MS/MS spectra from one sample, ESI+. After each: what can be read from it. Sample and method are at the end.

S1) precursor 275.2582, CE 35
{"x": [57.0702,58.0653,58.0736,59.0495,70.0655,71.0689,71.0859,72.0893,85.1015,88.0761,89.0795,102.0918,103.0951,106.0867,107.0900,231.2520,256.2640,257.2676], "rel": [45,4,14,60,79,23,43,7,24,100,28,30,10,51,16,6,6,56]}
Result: By mass alone: 85.1015 C6H13+, 71.0859 C5H11+, 70.0655 C4H8N+, 59.0495 C3H7O+, 57.0702 C4H9+. Often a marker: 70.0655 (proline immonium); isomers are possible. No confident formula. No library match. The spectrum may be mixed. Elutes at 1.4 min.

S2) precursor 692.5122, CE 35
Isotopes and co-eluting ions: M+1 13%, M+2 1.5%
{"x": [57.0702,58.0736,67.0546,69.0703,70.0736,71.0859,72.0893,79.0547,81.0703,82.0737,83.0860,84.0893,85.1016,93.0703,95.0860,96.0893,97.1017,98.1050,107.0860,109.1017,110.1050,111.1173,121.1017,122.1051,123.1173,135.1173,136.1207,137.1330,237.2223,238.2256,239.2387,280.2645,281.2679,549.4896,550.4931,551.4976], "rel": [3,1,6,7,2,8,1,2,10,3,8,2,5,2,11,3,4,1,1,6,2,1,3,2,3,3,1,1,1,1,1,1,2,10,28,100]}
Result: By mass alone: 109.1017 C8H13+, 95.0860 C7H11+, 85.1016 C6H13+, 83.0860 C6H11+, 81.0703 C6H9+, 71.0859 C5H11+, 69.0703 C5H9+, 67.0546 C5H7+. No confident formula. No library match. Elutes at 1.3 min.

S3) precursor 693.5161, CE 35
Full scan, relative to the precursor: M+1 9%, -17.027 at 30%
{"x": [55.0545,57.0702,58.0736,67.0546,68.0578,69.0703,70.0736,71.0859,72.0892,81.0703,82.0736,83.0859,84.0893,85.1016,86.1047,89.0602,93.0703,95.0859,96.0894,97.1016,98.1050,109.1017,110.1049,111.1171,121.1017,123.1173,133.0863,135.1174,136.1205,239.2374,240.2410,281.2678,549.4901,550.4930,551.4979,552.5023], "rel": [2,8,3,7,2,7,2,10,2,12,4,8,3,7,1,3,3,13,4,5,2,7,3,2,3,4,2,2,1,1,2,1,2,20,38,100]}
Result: By mass alone: 109.1017 C8H13+, 95.0859 C7H11+, 85.1016 C6H13+, 83.0859 C6H11+, 81.0703 C6H9+, 71.0859 C5H11+, 69.0703 C5H9+, 67.0546 C5H7+, 57.0702 C4H9+. No confident formula. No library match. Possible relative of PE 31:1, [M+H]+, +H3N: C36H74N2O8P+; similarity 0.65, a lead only. Elutes at 1.4 min.

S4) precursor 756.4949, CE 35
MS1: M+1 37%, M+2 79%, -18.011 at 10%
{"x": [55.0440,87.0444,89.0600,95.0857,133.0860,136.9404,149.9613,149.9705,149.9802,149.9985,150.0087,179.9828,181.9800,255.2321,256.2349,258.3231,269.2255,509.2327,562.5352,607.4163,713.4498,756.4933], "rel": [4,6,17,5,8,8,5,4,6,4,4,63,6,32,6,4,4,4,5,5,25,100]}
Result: Probably PE 34:1, C39H76NO8P, as [M+K]+. This ion alone may not settle the call. Elutes at 1.3 min.
Fragment ions: m/z 87.0444 C4H7O2+; m/z 95.0857 C7H11+; m/z 149.9802 CH5KNO5+; m/z 179.9828 C2H8KNO4P+; m/z 255.2321 C16H31O2+; m/z 607.4163 C37H60KO4+; m/z 756.4933 C39H76KNO8P+ (precursor)

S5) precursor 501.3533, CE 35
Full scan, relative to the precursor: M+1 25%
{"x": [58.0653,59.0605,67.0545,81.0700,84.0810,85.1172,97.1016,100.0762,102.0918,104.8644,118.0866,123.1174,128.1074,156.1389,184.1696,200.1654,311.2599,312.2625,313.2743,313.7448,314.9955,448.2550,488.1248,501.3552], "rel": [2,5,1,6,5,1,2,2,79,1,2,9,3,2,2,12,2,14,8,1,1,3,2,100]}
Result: By mass alone: 123.1174 C9H15+, 102.0918 C5H12NO+, 84.0810 C5H10N+, 81.0700 C6H9+, 59.0605 C2H7N2+. Candidate ion formulas, none certain: C26H49N2O7+ (score 0.45, explains 77%). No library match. Elutes at 1.3 min.

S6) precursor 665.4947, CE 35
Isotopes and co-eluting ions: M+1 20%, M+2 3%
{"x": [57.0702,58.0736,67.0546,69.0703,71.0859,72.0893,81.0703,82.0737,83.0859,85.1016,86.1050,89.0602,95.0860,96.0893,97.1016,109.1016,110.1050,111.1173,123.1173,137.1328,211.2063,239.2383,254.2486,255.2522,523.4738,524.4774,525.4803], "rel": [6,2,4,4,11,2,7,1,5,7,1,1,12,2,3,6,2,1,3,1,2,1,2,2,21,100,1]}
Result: Ion formula C35H71NO8P+; adduct and structure open. What was isolated is the M+1 isotope of that ion. Elutes at 1.4 min.

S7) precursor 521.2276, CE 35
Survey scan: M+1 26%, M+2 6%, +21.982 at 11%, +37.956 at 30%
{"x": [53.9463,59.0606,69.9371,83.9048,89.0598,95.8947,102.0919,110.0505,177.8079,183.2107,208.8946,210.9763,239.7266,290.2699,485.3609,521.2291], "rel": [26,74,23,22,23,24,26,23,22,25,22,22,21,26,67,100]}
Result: Ion formula C22H43KO9P+; adduct and structure open. This ion alone may not settle the call. Some main peaks are unassigned, so the spectrum may be mixed. Elutes at 1.3 min.

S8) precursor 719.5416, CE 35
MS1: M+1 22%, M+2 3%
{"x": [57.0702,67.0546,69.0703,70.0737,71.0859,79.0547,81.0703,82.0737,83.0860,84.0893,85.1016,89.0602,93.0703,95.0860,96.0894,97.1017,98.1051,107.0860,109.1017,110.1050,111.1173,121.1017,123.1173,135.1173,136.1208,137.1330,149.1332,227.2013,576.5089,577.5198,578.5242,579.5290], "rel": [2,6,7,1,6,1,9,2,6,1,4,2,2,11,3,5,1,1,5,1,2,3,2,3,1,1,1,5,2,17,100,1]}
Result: Ion formula C39H77NO8P+; adduct and structure open. What was isolated is the M+1 isotope of that ion. Elutes at 1.3 min.

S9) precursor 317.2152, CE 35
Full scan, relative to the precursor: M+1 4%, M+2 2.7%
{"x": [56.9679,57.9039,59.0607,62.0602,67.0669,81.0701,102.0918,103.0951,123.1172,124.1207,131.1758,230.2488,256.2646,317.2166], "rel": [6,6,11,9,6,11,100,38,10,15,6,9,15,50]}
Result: Tentative composition C16H30NO5+. What was isolated is the M+1 isotope of that ion. Elutes at 1.3 min.

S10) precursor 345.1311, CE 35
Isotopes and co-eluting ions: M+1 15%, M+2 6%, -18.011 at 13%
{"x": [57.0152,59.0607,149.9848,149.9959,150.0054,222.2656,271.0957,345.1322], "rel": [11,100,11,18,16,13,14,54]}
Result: Candidate ion formulas, none certain: C15H17N6O4+ (score 0.55, explains 68%). The first would be C15H16N6O4 as [M+H]+. Assuming C15H17N6O4+: fragments: 271.0957 C12H11N6O2+, 59.0607 C2H7N2+. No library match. Elutes at 1.3 min.

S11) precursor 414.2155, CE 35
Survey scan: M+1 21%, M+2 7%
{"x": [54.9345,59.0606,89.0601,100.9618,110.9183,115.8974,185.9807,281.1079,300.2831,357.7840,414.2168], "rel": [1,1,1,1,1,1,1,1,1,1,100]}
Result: Ion formula C21H33KN3O3+; adduct and structure open. This ion alone may not settle the call. Elutes at 1.3 min.

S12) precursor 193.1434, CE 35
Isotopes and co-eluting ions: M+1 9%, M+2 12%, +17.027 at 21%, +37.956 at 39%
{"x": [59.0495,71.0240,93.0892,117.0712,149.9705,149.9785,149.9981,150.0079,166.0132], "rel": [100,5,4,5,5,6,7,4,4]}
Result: Ion formula C9H21O4+; adduct and structure open. This scan alone may not settle the call. Elutes at 1.3 min.
Structure candidates for C9H20O4 [M+H]+, most likely first: 2-[2-(2-hydroxypropoxy)propoxy]propan-1-ol, CC(O)COC(C)COC(C)CO (21%); CC(CO)OCCCOCCCO (in silico) (3%); none of these (76%)
Fragment ions: m/z 59.0495 C3H7O+

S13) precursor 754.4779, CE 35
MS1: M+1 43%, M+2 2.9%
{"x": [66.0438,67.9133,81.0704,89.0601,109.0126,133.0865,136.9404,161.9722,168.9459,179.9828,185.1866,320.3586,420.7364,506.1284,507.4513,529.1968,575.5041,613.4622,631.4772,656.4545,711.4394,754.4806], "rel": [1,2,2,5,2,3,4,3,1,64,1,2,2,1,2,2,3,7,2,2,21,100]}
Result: Precursor loses C2H8NO4P to 613.4622. By mass alone: 133.0865 C6H13O3+, 89.0601 C4H9O2+. No confident formula. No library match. Elutes at 1.3 min.

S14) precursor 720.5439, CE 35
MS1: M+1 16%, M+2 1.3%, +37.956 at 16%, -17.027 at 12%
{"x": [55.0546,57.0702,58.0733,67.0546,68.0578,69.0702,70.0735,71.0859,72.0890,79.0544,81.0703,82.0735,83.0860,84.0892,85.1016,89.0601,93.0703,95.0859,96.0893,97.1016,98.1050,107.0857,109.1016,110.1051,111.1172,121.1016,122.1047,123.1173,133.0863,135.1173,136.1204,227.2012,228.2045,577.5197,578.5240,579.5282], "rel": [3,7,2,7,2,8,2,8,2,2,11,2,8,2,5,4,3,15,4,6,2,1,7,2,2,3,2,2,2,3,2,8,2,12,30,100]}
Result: Precursor loses C2H8NO4P to 579.5282. By mass alone: 109.1016 C8H13+, 97.1016 C7H13+, 95.0859 C7H11+, 85.1016 C6H13+, 83.0860 C6H11+, 81.0703 C6H9+, 71.0859 C5H11+, 69.0702 C5H9+, 67.0546 C5H7+, 57.0702 C4H9+. No confident formula. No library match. Elutes at 1.3 min.

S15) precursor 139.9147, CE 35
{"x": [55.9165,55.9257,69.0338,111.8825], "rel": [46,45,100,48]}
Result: Reads as inorganic or metal-containing ion. The spectrum may be mixed. Elutes at 1.3 min.

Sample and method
Organism or sample type: Vibrio cholerae
Instrument: Thermo Fusion Orbitrap
Study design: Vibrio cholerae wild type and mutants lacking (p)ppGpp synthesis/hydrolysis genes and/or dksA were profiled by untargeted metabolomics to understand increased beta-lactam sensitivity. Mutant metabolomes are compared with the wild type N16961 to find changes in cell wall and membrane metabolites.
This injection: method: hilic pos; material: bacterial cells; strain: N16961 background; genotype: wild type; sample source: Bacterial origin
Study: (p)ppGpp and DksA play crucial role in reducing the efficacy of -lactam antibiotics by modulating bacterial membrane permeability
